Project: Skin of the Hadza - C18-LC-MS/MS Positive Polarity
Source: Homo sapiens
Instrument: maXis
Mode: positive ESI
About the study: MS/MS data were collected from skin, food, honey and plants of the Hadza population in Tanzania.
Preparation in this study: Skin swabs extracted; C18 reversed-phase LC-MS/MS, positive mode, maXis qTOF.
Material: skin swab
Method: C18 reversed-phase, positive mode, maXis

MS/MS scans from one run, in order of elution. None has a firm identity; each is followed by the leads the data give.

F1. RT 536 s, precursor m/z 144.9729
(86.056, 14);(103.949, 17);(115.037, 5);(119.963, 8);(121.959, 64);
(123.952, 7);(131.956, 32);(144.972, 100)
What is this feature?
Reads as inorganic or metal-containing ion.

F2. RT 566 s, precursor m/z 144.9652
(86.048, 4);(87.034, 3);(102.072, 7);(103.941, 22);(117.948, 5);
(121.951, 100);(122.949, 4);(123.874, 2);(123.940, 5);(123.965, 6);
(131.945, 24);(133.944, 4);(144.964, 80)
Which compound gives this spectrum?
Reads as inorganic or metal-containing ion.

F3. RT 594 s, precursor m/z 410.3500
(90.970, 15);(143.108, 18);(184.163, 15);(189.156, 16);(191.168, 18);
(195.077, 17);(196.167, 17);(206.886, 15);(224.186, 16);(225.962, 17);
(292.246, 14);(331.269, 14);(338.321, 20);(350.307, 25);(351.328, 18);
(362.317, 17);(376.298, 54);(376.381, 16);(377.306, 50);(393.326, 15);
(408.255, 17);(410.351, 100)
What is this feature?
Losses from the precursor: NH3 to 393.326.
